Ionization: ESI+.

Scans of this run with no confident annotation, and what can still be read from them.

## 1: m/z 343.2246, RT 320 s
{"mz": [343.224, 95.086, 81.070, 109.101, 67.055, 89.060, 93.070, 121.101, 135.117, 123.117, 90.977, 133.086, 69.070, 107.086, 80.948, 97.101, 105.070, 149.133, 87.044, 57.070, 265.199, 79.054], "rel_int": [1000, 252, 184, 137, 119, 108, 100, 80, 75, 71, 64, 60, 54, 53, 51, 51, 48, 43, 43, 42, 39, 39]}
Tentative composition C20H32NaO3+. A better scan would help confirm this.
Peak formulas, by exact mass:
  57.070: C4H9+
  67.055: C5H7+
  69.070: C5H9+
  79.054: C6H7+
  81.070: C6H9+
  87.044: C4H7O2+
  93.070: C7H9+
  95.086: C7H11+
  97.101: C7H13+
  105.070: C8H9+
  107.086: C8H11+
  109.101: C8H13+
  121.101: C9H13+
  123.117: C9H15+
  135.117: C10H15+
  149.133: C11H17+ loss of C9H15NaO3
  343.224: C20H32NaO3+ precursor

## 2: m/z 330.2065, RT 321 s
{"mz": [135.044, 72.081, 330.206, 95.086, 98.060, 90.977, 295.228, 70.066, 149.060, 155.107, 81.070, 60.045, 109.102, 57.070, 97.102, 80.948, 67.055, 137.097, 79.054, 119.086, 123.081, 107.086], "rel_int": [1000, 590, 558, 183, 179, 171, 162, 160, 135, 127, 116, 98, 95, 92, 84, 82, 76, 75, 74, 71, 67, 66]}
[M+H]+ of C20H27NO3; best candidate, uncertain: Piperamide-C9:1, O=C(CCCCCCC=Cc1ccc2c(c1)OCO2)N1CCCC1. Class: Benzodioxoles.
Chance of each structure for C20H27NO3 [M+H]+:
  Piperamide-C9:1, O=C(CCCCCCC=Cc1ccc2c(c1)OCO2)N1CCCC1 (58%)
  CC(C)CNC(=O)C=CCCCC=CCc1ccc2c(c1)OCO2 (4%)
  not listed (38%)
Peak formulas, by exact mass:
  57.070: C4H9+
  60.045: C2H6NO+
  67.055: C5H7+
  70.066: C4H8N+
  72.081: C4H10N+
  79.054: C6H7+
  81.070: C6H9+
  95.086: C7H11+
  97.102: C7H13+
  98.060: C5H8NO+
  107.086: C8H11+
  109.102: C8H13+
  119.086: C9H11+
  123.081: C8H11O+
  135.044: C8H7O2+ loss of C12H21NO
  137.097: C9H13O+ loss of C11H15NO2
  149.060: C9H9O2+ loss of C11H19NO
  155.107: C9H15O2+ loss of C11H13NO
  330.206: C20H28NO3+ precursor

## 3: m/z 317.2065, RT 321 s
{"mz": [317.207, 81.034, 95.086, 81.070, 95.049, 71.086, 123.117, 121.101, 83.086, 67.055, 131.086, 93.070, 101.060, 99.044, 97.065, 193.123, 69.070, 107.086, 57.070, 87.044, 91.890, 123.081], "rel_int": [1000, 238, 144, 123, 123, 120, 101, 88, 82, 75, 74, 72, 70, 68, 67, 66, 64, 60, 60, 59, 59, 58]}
Small ions: 131.086 C10H11+, 123.117 C9H15+, 123.081 C8H11O+, 121.101 C9H13+, 107.086 C8H11+, 101.060 C5H9O2+, 99.044 C5H7O2+, 97.065 C6H9O+, 95.086 C7H11+, 95.049 C6H7O+, 93.070 C7H9+, 87.044 C4H7O2+, 83.086 C6H11+, 81.070 C6H9+, 81.034 C5H5O+, 71.086 C5H11+, 69.070 C5H9+, 67.055 C5H7+, 57.070 C4H9+. Formula candidates: C15H29N2O5+, score 0.26. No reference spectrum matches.

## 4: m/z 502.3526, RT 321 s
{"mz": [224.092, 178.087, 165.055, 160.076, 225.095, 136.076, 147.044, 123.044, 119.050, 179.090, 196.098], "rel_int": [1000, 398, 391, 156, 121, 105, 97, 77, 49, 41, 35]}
Small ions: 136.076 C8H10NO+, 123.044 C7H7O2+. Formula: undetermined. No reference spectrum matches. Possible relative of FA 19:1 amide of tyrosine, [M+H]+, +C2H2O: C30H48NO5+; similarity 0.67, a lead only.

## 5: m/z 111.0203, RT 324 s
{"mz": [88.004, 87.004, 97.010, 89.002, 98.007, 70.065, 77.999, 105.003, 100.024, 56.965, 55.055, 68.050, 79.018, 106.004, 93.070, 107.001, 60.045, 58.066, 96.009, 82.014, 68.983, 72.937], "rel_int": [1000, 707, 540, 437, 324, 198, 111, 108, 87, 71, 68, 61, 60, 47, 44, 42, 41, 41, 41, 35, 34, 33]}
Formula: undetermined. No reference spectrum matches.

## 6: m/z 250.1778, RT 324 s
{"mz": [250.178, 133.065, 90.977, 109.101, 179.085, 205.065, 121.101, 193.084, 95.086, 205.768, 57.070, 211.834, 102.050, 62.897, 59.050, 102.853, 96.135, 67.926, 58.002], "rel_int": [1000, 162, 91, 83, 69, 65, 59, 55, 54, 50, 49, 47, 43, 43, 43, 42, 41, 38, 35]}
Composition C13H25NNaO2+; not identified further. Another ion of the same compound would help confirm this.

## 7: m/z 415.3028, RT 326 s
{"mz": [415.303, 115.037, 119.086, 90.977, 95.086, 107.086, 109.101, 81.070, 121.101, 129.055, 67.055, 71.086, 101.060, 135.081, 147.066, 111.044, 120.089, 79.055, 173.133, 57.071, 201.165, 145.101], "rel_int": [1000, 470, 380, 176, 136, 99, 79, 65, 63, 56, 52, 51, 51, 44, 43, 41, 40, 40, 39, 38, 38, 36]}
Tentative composition C21H44NaO6+. Another ion of the same compound would help confirm this.
Peak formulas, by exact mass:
  57.071: C4H9+
  67.055: C5H7+
  71.086: C5H11+
  79.055: C6H7+
  81.070: C6H9+
  95.086: C7H11+
  101.060: C5H9O2+
  107.086: C8H11+
  109.101: C8H13+
  111.044: C6H7O2+
  115.037: C3H8NaO3+
  119.086: C9H11+
  121.101: C9H13+
  129.055: C6H9O3+
  135.081: C9H11O+
  145.101: C11H13+
  147.066: C6H11O4+
  173.133: C13H17+
  415.303: C21H44NaO6+ precursor

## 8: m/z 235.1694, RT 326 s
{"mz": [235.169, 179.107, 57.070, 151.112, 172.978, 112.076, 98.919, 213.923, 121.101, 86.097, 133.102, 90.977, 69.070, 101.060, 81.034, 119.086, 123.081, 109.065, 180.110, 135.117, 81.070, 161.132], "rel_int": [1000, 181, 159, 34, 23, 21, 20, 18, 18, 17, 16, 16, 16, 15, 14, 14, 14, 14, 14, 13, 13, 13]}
Likely 3,5-Ditert-butyl-4-hydroxybenzaldehyde, CC(C)(C)c1cc(C=O)cc(C(C)(C)C)c1O (C15H22O2, [M+H]+).
Chance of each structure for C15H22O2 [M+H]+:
  3,5-Ditert-butyl-4-hydroxybenzaldehyde, CC(C)(C)c1cc(C=O)cc(C(C)(C)C)c1O (76%)
  3,5-Di-tert-butylsalicylaldehyde, CC(C)(C)c1cc(C=O)c(O)c(C(C)(C)C)c1 (5%)
  2-(2,6-ditert-butylpyran-4-ylidene)acetaldehyde, CC(C)(C)C1=CC(=CC=O)C=C(C(C)(C)C)O1 (4%)
  not listed (15%)
Peak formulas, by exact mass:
  57.070: C4H9+ from *C(C)(C)C
  69.070: C5H9+ loss of C10H14O2
  81.034: C5H5O+ loss of C10H18O
  81.070: C6H9+ loss of C9H14O2
  101.060: C5H9O2+ loss of C10H14
  109.065: C7H9O+ loss of C8H14O
  119.086: C9H11+ loss of C6H12O2
  121.101: C9H13+ loss of C6H10O2
  123.081: C8H11O+ loss of C7H12O
  133.102: C10H13+ loss of C5H10O2
  135.117: C10H15+ loss of C5H8O2
  151.112: C10H15O+ loss of C5H8O
  161.132: C12H17+ loss of C3H6O2
  179.107: C11H15O2+ from *c1cc(C=O)cc(C(C)(C)C)c1O
  235.169: C15H23O2+ precursor

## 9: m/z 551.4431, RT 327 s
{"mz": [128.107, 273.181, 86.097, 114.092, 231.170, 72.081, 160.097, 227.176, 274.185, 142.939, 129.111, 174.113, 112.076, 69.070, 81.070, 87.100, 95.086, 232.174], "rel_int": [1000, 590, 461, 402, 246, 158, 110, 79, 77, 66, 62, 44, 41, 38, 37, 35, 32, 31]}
Small ions: 160.097 C7H14NO3+, 128.107 C7H14NO+, 114.092 C6H12NO+, 86.097 C5H12N+, 72.081 C4H10N+. Formula candidates: C32H59N2O5+, score 0.44. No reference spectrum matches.

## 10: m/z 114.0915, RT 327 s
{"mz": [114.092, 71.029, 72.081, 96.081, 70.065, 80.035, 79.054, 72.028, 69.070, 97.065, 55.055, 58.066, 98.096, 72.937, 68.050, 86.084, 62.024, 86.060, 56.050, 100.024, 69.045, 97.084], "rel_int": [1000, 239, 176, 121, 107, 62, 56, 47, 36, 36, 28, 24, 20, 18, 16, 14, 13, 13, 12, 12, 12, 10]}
Ion C6H12NO+, likely [M+H]+ of C6H11NO; structure open.
Peak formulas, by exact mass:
  55.055: C4H7+ loss of C2H5NO
  56.050: C3H6N+ loss of C3H6O
  58.066: C3H8N+ loss of C3H4O
  68.050: C4H6N+ loss of C2H6O
  69.070: C5H9+ loss of CH3NO
  70.065: C4H8N+ loss of C2H4O
  72.081: C4H10N+ loss of C2H2O
  79.054: C6H7+ loss of H2O + NH3
  86.060: C4H8NO+ loss of C2H4
  96.081: C6H10N+ loss of H2O
  97.065: C6H9O+ loss of NH3
  114.092: C6H12NO+ precursor

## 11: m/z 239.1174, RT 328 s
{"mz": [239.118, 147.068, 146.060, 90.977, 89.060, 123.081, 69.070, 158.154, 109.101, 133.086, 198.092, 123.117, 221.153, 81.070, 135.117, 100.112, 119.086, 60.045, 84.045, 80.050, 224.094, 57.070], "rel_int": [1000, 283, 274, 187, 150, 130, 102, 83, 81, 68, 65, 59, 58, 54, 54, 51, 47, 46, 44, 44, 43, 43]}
Tentative composition C15H15N2O+. A better scan would help confirm this.
Peak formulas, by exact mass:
  57.070: C4H9+ loss of C11H6N2O
  60.045: C2H6NO+ loss of C13H9N
  69.070: C5H9+ loss of C10H6N2O
  80.050: C5H6N+ loss of C10H9NO
  81.070: C6H9+ loss of C9H6N2O
  84.045: C4H6NO+ loss of C11H9N
  119.086: C9H11+ loss of C6H4N2O
  123.081: C8H11O+ loss of C7H4N2
  146.060: C9H8NO+ loss of C6H7N
  147.068: C9H9NO+•
  198.092: C13H12NO+ loss of C2H3N
  224.094: C14H12N2O+•
  239.118: C15H15N2O+ precursor

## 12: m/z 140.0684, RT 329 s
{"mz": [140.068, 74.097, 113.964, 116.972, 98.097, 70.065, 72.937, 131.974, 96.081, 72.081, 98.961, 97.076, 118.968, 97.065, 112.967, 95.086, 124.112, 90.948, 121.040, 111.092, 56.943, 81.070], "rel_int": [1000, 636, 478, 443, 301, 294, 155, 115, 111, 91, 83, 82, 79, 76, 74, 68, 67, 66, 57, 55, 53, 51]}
Small ions: 72.081 C4H10N+, 70.065 C4H8N+. Formula: undetermined. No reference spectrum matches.

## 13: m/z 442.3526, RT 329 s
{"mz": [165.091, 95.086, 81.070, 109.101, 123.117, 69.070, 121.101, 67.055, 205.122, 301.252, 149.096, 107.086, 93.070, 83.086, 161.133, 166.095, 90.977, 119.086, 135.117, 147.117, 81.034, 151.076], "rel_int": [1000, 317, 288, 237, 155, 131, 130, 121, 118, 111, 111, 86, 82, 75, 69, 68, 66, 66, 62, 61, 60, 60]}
Formula candidates: C25H48NO5+, score 0.86. Under C25H48NO5+: fragment formulas: 205.122 C13H17O2+, 165.091 C10H13O2+, 161.133 C12H17+, 151.076 C9H11O2+, 149.096 C10H13O+, 147.117 C11H15+, 135.117 C10H15+, 123.117 C9H15+, 121.101 C9H13+, 119.086 C9H11+, 109.101 C8H13+, 107.086 C8H11+, 95.086 C7H11+, 93.070 C7H9+, 83.086 C6H11+, 81.070 C6H9+, 81.034 C5H5O+, 69.070 C5H9+, 67.055 C5H7+. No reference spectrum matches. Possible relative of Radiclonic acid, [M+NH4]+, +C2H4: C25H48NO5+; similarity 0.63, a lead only.

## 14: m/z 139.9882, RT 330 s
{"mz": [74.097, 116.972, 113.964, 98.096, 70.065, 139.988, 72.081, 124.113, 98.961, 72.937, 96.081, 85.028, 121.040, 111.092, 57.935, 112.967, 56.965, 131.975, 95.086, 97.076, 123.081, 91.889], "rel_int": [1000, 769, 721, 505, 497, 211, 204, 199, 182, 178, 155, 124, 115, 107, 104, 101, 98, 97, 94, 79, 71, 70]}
Likely inorganic or metal-containing ion. A better scan would help confirm this.

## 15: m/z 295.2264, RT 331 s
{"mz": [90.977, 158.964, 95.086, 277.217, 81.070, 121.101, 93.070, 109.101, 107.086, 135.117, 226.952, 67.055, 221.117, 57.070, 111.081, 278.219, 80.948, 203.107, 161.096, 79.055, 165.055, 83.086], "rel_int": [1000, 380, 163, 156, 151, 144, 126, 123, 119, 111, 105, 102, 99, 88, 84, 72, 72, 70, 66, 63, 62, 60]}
Composition C18H31O3+; not identified further. Much of the strong signal is not assigned to this ion.

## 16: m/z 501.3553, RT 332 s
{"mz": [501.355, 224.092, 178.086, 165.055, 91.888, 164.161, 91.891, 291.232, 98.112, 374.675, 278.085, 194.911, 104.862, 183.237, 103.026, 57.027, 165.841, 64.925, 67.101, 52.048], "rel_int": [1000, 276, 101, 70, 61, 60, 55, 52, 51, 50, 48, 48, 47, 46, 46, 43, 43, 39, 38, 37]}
Composition C29H50NaO5+; not identified further. Another ion of the same compound would help confirm this.

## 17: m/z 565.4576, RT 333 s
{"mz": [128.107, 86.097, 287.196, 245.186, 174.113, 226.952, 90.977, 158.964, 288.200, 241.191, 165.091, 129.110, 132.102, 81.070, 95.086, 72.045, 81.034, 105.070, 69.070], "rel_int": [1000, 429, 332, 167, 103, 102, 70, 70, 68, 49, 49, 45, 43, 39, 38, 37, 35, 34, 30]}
Formula candidates: C33H61N2O5+, score 0.57. Under C33H61N2O5+: fragment formulas: 287.196 C14H27N2O4+, 245.186 C12H25N2O3+, 241.191 C13H25N2O2+, 174.113 C8H16NO3+, 165.091 C10H13O2+, 132.102 C6H14NO2+, 128.107 C7H14NO+, 86.097 C5H12N+. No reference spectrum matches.

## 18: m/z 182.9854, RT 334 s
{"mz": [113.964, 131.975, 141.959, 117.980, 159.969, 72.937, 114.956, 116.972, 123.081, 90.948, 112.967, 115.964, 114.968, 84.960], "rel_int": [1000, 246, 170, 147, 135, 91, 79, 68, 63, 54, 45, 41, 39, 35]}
Likely inorganic or metal-containing ion.

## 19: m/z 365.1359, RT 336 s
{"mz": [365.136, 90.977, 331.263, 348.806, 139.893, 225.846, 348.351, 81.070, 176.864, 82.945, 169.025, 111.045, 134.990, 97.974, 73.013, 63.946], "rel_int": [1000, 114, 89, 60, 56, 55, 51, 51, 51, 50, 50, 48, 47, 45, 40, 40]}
Tentative composition C20H22NaO5+. A better scan would help confirm this.

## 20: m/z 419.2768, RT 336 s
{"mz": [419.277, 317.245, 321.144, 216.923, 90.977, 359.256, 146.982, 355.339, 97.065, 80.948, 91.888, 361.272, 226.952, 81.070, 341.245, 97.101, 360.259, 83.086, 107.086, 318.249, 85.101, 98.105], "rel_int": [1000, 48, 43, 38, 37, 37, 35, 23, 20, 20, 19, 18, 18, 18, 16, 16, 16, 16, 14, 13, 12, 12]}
Ion C23H40NaO5+, likely [M+Na]+ of C23H40O5; structure open.

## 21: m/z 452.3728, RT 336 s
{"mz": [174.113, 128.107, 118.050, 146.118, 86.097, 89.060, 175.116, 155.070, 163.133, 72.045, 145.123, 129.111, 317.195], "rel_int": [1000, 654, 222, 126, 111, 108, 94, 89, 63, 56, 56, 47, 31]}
Tentative composition C27H50NO4+. A better scan would help confirm this.
Peak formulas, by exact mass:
  145.123: C8H17O2+
  155.070: C8H11O3+
  163.133: C8H19O3+
  174.113: C8H16NO3+

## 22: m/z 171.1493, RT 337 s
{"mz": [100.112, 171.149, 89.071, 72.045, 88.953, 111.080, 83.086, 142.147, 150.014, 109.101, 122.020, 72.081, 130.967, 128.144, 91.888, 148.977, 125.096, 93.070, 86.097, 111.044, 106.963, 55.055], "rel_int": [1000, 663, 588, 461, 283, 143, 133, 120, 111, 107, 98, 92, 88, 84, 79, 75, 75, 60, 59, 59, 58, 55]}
Ion C9H19N2O+, likely [M+H]+ of C9H18N2O; structure open.
Peak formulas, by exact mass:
  55.055: C4H7+ loss of C5H12N2O
  72.045: C3H6NO+ loss of C6H13N
  72.081: C4H10N+ loss of C5H9NO
  83.086: C6H11+ loss of C3H8N2O
  86.097: C5H12N+ loss of C4H7NO
  89.071: C3H9N2O+ loss of C6H10
  93.070: C7H9+ loss of C2H10N2O
  100.112: C6H14N+ loss of C3H5NO
  109.101: C8H13+ loss of CH6N2O
  111.080: C7H11O+ loss of C2H8N2
  125.096: C8H13O+ loss of CH6N2
  128.144: C8H18N+ loss of HNCO
  171.149: C9H19N2O+ precursor
